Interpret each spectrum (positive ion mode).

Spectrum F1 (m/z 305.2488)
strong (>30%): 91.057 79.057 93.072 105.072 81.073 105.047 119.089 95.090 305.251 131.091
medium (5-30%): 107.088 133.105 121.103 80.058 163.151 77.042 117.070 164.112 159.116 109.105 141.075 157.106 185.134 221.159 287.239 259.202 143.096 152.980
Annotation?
Ion formula C20H33O2+; adduct and structure open. Much of the strong signal is not assigned to this ion. Eluted at 235 s.

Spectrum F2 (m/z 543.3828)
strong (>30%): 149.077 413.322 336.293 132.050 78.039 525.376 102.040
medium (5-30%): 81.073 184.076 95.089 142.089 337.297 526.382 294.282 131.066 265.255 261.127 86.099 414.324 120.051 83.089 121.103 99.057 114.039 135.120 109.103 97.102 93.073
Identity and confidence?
Ion formula C29H55N2O5S+; adduct and structure open. A better scan would help confirm this. Much of the strong signal is not assigned to this ion. Eluted at 235 s.

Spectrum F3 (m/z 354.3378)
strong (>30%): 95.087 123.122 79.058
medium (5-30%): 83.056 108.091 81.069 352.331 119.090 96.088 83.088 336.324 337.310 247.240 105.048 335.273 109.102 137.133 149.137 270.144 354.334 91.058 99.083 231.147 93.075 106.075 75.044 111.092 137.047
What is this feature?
Best ion formula, uncertain: C22H44NO2+. Much of the strong signal is not assigned to this ion. Eluted at 236 s.

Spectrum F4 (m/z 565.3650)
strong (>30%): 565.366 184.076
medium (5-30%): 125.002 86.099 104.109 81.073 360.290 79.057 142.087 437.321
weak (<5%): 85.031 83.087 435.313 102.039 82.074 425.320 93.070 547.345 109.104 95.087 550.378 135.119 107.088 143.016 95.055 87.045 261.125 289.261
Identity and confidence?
Low-mass fragments fit 135.119 C10H15+, 95.087 C7H11+, 83.087 C6H11+. Eluted at 237 s.

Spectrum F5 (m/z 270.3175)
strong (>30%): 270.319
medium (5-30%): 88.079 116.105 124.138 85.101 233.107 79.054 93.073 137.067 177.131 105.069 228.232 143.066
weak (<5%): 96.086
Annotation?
Best ion formula, uncertain: C18H40N+. A better scan would help confirm this. Eluted at 237 s.

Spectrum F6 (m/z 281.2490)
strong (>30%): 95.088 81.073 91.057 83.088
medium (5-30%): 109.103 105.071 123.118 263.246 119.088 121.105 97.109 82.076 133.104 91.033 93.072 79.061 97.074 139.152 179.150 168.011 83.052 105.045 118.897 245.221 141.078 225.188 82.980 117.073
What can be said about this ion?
Best ion formula, uncertain: C18H33O2+. Much of the strong signal is not assigned to this ion. Eluted at 238 s.

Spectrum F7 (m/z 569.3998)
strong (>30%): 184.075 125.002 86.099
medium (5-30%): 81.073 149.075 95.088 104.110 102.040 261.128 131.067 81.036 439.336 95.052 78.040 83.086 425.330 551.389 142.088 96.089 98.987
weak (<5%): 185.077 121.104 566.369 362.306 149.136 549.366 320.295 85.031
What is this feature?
Low-mass fragments fit 142.088 C7H12NO2+, 83.086 C6H11+. Eluted at 245 s.

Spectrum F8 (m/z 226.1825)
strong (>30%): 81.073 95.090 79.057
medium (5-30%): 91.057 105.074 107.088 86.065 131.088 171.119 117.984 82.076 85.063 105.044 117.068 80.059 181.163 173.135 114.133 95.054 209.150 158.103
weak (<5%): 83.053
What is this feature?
Ion formula C13H24NO2+; adduct and structure open. A better scan would help confirm this. Much of the strong signal is not assigned to this ion. Eluted at 246 s.

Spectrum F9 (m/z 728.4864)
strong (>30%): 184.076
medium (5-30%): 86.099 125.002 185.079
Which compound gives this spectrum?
Tentative formulas, best first: C39H71NO9P+ (76% of fragment height). Eluted at 246 s.

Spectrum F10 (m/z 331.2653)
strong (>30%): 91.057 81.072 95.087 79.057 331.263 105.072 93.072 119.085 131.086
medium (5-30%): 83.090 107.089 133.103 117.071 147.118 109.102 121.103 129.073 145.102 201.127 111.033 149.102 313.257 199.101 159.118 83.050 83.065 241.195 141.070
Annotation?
Ion formula C22H35O2+; adduct and structure open. Confidence 1.00. Eluted at 248 s.
Fragment ions: 81.072 C6H9+; 83.050 C5H7O+; 95.087 C7H11+; 105.072 C8H9+; 109.102 C8H13+; 117.071 C9H9+; 119.085 C9H11+; 121.103 C9H13+; 131.086 C10H11+; 133.103 C10H13+; 141.070 C11H9+; 145.102 C11H13+; 147.118 C11H15+; 159.118 C12H15+; 201.127 C14H17O+; 241.195 C18H25+; 331.263 C22H35O2+ (precursor)

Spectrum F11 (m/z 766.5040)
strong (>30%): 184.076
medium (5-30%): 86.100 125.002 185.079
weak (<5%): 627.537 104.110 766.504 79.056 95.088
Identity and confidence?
A weak lead: PC 34:6;O, C42H72NO9P, [M+H]+. Confidence 0.67. Eluted at 248 s.

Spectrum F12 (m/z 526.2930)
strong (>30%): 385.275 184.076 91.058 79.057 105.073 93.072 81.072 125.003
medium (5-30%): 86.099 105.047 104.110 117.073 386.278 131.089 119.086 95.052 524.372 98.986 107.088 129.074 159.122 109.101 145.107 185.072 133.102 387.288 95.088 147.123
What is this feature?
Ion formula C27H45NO7P+; adduct and structure open. A better scan would help confirm this. Eluted at 250 s.

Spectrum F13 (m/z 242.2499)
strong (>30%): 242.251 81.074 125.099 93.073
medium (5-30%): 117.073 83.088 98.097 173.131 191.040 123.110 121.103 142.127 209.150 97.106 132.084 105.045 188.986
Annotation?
Low-mass fragments fit 98.097 C6H12N+. Eluted at 251 s.

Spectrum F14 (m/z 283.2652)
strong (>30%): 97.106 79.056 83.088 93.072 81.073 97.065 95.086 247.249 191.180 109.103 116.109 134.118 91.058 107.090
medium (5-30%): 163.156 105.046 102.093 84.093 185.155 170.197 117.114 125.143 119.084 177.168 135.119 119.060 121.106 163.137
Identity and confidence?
Best ion formula, uncertain: C18H35O2+. Much of the strong signal is not assigned to this ion. Eluted at 255 s.

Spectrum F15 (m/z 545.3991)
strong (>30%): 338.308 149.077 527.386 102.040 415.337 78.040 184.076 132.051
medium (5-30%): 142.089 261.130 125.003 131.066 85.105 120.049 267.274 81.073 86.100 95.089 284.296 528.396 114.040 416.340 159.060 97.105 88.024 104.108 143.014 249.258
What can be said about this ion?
Losses from the precursor: H2O to 527.386. Low-mass fragments fit 104.108 C5H14NO+. Eluted at 257 s.

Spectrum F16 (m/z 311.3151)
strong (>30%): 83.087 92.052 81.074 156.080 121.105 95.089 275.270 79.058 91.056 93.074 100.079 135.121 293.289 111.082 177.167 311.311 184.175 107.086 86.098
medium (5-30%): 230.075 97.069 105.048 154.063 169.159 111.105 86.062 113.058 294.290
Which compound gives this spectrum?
Losses from the precursor: NH3 to 294.290. Low-mass fragments fit 111.082 C7H11O+, 107.086 C8H11+, 86.098 C5H12N+, 83.087 C6H11+. Possible markers: 86.098 (leucine or isoleucine immonium). Eluted at 261 s.

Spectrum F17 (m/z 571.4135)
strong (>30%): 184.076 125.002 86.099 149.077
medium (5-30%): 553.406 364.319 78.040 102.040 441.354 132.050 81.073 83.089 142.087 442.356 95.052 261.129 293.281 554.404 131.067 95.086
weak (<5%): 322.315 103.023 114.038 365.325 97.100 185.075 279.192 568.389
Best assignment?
Losses from the precursor: H2O to 553.406. Low-mass fragments fit 95.086 C7H11+. Eluted at 263 s.

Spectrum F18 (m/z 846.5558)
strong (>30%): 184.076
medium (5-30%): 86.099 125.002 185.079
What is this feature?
A weak lead: PC 40:7;O2, C48H82NO10P, [M+H-H2O]+. Confidence 0.67. Eluted at 265 s.

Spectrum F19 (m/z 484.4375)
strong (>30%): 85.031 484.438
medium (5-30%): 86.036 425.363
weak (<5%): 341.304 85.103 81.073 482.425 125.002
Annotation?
Ion formula C29H58NO4+; adduct and structure open. A better scan would help confirm this. Much of the strong signal is not assigned to this ion. Eluted at 265 s.

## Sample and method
Sample origin: Mus musculus
Acquired on: maXis
Run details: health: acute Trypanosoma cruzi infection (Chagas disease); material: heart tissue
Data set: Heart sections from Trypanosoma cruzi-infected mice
